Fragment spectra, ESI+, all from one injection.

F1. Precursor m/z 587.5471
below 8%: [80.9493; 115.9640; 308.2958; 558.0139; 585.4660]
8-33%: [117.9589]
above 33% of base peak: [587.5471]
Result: Reads as inorganic or metal-containing ion. RT 683 s.

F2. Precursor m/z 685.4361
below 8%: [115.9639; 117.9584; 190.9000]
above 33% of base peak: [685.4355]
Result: Tentatively Tris(2,4-di-tert-butylphenyl)phosphate, CC(C)(C)c1ccc(OP(=O)(Oc2ccc(C(C)(C)C)cc2C(C)(C)C)Oc2ccc(C(C)(C)C)cc2C(C)(C)C)c(C(C)(C)C)c1 (C42H63O4P, [M+Na]+). This scan alone may not settle the call. RT 687 s.
Structure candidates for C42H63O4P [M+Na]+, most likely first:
- Tris(2,4-di-tert-butylphenyl)phosphate, CC(C)(C)c1ccc(OP(=O)(Oc2ccc(C(C)(C)C)cc2C(C)(C)C)Oc2ccc(C(C)(C)C)cc2C(C)(C)C)c(C(C)(C)C)c1: 0.63
- something else: 0.37

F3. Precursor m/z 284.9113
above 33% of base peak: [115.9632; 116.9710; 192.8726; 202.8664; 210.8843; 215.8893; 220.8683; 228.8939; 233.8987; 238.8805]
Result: Reads as inorganic or metal-containing ion. RT 697 s.

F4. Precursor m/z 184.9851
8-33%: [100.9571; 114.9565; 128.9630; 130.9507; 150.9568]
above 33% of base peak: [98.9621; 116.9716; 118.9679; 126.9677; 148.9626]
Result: Reads as inorganic or metal-containing ion. RT 701 s.

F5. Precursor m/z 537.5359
below 8%: [300.3095]
8-33%: [281.2957 [C18H37N2+]; 283.2831; 299.3058 [C18H39N2O+]]
above 33% of base peak: [282.2798 [C18H36NO+]]
Result: [M+H]+ of C34H68N2O2; a weak lead is N-[2-(hexadecanoylamino)ethyl]hexadecanamide, CCCCCCCCCCCCCCCC(=O)NCCNC(=O)CCCCCCCCCCCCCCC or something close to it. RT 703 s.
Structure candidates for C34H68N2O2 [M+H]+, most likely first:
- N-[2-(hexadecanoylamino)ethyl]hexadecanamide, CCCCCCCCCCCCCCCC(=O)NCCNC(=O)CCCCCCCCCCCCCCC: 0.68
- something else: 0.32

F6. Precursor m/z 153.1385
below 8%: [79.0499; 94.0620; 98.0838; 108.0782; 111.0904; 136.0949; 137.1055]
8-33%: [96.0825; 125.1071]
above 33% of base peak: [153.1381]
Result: Composition C9H17N2+; not identified further. This scan alone may not settle the call. RT 728 s.

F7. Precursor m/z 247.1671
below 8%: [83.0601 [C4H7N2+]; 107.0608 [C6H7N2+]; 125.0900; 189.1100]
8-33%: [165.1131 [C8H13N4+ loss of C4H6N2]]
above 33% of base peak: [124.0868 [C6H10N3+]; 148.0869 [C8H10N3+ loss of C4H9N3]]
Result: Ion formula probably C12H19N6+. RT 730 s.

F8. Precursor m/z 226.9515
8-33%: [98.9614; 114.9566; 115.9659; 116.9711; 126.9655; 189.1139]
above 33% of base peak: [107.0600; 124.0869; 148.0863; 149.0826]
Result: Reads as inorganic or metal-containing ion. This scan alone may not settle the call. RT 733 s.

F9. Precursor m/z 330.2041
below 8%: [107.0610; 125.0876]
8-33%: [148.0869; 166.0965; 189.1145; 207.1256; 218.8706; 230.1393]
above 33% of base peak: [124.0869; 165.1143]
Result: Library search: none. No confident formula. By mass alone: 124.0869 C6H10N3+, 107.0610 C6H7N2+. RT 733 s.

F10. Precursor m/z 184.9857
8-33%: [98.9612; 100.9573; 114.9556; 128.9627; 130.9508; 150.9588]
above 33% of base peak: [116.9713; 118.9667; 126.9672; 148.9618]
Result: Reads as inorganic or metal-containing ion. RT 735 s.

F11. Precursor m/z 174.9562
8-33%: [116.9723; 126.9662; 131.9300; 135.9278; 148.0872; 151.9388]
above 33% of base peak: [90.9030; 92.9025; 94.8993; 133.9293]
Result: Reads as inorganic or metal-containing ion. RT 738 s.

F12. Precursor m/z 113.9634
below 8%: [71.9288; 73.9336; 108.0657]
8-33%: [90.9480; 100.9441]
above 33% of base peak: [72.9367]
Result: Reads as inorganic or metal-containing ion. RT 740 s.

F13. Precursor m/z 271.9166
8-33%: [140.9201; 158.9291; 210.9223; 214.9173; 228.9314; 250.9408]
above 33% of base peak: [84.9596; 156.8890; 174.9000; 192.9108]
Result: Reads as inorganic or metal-containing ion. RT 744 s.

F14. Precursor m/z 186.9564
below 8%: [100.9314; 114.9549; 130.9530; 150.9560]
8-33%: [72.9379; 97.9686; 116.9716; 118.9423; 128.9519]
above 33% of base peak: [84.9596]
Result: Reads as inorganic or metal-containing ion. RT 747 s.

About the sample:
Organism: Acinonyx jubatus
Instrument: maXis
Treatment: diet change to new meat diet
Health: healthy
Method: C18 positive ESI maXis
Time: Pre-transition
Material: feces
Study: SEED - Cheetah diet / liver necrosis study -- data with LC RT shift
